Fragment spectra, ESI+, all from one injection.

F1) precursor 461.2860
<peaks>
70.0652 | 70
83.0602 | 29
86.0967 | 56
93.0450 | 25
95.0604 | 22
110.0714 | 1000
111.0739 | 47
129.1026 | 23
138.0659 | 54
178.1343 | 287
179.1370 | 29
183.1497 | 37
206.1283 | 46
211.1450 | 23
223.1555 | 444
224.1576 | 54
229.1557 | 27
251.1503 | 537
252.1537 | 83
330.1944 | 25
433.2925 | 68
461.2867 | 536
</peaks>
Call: Low-mass fragments fit 138.0659 C6H8N3O+, 110.0714 C5H8N3+, 86.0967 C5H12N+, 70.0652 C4H8N+. Often a marker: 110.0714 (histidine immonium); isomers are possible. Tentative formulas, best first: C23H37N6O4+ (score 0.13, explains 88%). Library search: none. Elutes at 5.3 min.

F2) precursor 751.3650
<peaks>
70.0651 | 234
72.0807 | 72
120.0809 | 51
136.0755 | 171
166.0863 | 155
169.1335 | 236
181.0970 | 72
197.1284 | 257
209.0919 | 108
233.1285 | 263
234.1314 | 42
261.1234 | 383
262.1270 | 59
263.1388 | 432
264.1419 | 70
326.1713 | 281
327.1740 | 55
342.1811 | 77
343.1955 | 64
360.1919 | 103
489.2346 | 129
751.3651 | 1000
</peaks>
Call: [M+H]+ of C38H50N6O10; probably CC(C)C(NC(=O)C1CCCN1C(=O)C(N)Cc1ccc(O)cc1)C(=O)NC(CCC(=O)O)C(=O)N1CCCC1C(=O)NC(Cc1ccccc1)C(=O)O or a near isomer. Elutes at 5.3 min.
Possible structures for C38H50N6O10 [M+H]+ (probability): CC(C)C(NC(=O)C1CCCN1C(=O)C(N)Cc1ccc(O)cc1)C(=O)NC(CCC(=O)O)C(=O)N1CCCC1C(=O)NC(Cc1ccccc1)C(=O)O, p=0.72; CC(C)C(NC(=O)C(N)Cc1ccc(O)cc1)C(=O)N1CCCC1C(=O)NC(CCC(=O)O)C(=O)N1CCCC1C(=O)NC(Cc1ccccc1)C(=O)O, p=0.04; not listed, p=0.24
Peak assignments: 70.0651 C4H8N+; 72.0807 C4H10N+; 120.0809 C8H10N+; 136.0755 C8H10NO+; 166.0863 C9H12NO2+; 169.1335 C9H17N2O+; 181.0970 C9H13N2O2+; 197.1284 C10H17N2O2+; 209.0919 C10H13N2O3+; 233.1285 C13H17N2O2+; 261.1234 C14H17N2O3+; 263.1388 C14H19N2O3+; 326.1713 C15H24N3O5+; 342.1811 C19H24N3O3+; 343.1955 C14H31O9+; 360.1919 C19H26N3O4+; 489.2346 C24H33N4O7+; 751.3651 C38H51N6O10+ (precursor)

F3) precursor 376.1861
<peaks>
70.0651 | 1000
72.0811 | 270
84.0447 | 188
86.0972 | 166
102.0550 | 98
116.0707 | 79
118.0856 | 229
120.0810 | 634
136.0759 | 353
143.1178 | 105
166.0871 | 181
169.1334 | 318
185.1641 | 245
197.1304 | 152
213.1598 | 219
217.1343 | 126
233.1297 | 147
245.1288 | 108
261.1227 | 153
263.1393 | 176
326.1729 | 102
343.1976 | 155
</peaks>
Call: Likely formula C19H25N3O5 ([M+H]+, ion C19H26N3O5+). Elutes at 5.4 min.
Peak assignments: 70.0651 C4H8N+; 72.0811 C4H10N+; 84.0447 C4H6NO+; 86.0972 C5H12N+; 102.0550 C4H8NO2+; 116.0707 C5H10NO2+; 118.0856 C5H12NO2+; 120.0810 C8H10N+; 136.0759 C8H10NO+; 143.1178 C7H15N2O+; 166.0871 C9H12NO2+; 169.1334 C9H17N2O+; 185.1641 C10H21N2O+ (C9H5NO4 lost); 213.1598 C11H21N2O2+ (C8H5NO3 lost); 217.1343 C13H17N2O+ (C6H9NO4 lost); 245.1288 C14H17N2O2+ (C5H9NO3 lost); 261.1227 C14H17N2O3+ (C5H9NO2 lost); 263.1393 C14H19N2O3+ (C5H7NO2 lost)

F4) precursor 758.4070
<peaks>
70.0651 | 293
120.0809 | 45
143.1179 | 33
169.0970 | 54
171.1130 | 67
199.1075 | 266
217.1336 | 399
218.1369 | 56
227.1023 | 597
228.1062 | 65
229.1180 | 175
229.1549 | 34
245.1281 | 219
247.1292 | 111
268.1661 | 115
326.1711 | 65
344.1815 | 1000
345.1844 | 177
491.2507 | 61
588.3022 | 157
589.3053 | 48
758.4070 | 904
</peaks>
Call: Likely formula C37H55N7O10 ([M+H]+, ion C37H56N7O10+). Likely class: Carboxylic acids and derivatives. Elutes at 5.4 min.
Possible structures for C37H55N7O10 [M+H]+ (probability): CC(NC(=O)C(N)C(C)C)C(=O)N1CCCC1C(=O)NC(Cc1ccccc1)C(=O)N1CCCC1C(=O)NC(CCC(=O)O)C(=O)NC(C(=O)O)C(C)C (in silico), p=0.22; not listed, p=0.78
Peak assignments: 70.0651 C4H8N+; 120.0809 C8H10N+; 169.0970 C8H13N2O2+; 171.1130 C8H15N2O2+; 199.1075 C9H15N2O3+; 217.1336 C13H17N2O+; 227.1023 C10H15N2O4+; 229.1180 C10H17N2O4+; 245.1281 C14H17N2O2+; 268.1661 C13H22N3O3+; 491.2507 C24H35N4O7+; 588.3022 C29H42N5O8+ (C8H14N2O2 lost); 758.4070 C37H56N7O10+ (precursor)

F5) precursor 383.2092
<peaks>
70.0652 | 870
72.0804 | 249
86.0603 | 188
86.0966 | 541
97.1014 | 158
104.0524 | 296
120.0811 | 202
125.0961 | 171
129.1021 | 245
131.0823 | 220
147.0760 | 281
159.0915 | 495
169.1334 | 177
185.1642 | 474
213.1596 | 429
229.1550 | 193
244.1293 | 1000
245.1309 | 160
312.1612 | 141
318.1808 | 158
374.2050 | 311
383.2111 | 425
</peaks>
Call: Low-mass fragments fit 169.1334 C9H17N2O+, 159.0915 C10H11N2+, 147.0760 C5H11N2O3+, 129.1021 C6H13N2O+, 125.0961 C8H13O+, 120.0811 C8H10N+, 97.1014 C7H13+, 86.0966 C5H12N+, 86.0603 C4H8NO+, 72.0804 C4H10N+, 70.0652 C4H8N+. Often a marker: 159.0915 (tryptophan immonium), 120.0811 (phenylalanine immonium), 86.0966 (leucine or isoleucine immonium); isomers are possible. No confident formula. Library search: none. Elutes at 5.4 min.

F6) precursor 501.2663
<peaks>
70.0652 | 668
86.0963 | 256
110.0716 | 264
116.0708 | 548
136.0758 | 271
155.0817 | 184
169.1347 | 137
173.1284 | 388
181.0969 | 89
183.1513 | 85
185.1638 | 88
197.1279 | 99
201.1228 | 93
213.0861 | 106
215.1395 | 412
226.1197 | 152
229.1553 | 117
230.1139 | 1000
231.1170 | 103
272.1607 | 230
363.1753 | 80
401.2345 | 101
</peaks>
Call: Low-mass fragments fit 173.1284 C8H17N2O2+, 155.0817 C7H11N2O2+, 136.0758 C8H10NO+, 116.0708 C5H10NO2+, 86.0963 C5H12N+, 70.0652 C4H8N+. Often a marker: 136.0758 (tyrosine immonium), 86.0963 (leucine or isoleucine immonium), 70.0652 (proline immonium); isomers are possible. No confident formula. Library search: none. Elutes at 5.4 min.

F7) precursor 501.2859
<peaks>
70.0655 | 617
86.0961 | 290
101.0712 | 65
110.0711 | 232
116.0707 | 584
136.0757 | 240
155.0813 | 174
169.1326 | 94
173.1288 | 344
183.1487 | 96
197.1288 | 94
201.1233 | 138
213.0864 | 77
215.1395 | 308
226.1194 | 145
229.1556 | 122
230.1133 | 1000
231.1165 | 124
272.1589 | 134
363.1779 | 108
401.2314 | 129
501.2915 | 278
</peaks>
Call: Low-mass fragments fit 173.1288 C8H17N2O2+, 155.0813 C7H11N2O2+, 136.0757 C8H10NO+, 116.0707 C5H10NO2+, 110.0711 C5H8N3+, 101.0712 C4H9N2O+, 86.0961 C5H12N+, 70.0655 C4H8N+. Often a marker: 136.0757 (tyrosine immonium), 110.0711 (histidine immonium), 86.0961 (leucine or isoleucine immonium); isomers are possible. No confident formula. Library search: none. Elutes at 5.4 min.

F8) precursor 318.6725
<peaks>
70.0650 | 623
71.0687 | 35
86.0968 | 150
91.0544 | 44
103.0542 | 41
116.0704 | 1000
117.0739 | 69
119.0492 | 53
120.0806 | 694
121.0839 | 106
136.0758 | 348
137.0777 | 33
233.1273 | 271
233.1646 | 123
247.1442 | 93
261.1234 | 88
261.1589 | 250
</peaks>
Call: Low-mass fragments fit 116.0704 C5H10NO2+, 86.0968 C5H12N+, 70.0650 C4H8N+. Often a marker: 86.0968 (leucine or isoleucine immonium), 70.0650 (proline immonium); isomers are possible. No confident formula. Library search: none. Elutes at 5.5 min.

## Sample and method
Species: Burkholderia
MS platform: impact
Time: 48 h
Extract: solid-phase extraction
Strain: Burkholderia cenocepacia J2315
Medium: LB
Title: Burkholderia trimethoprim LB
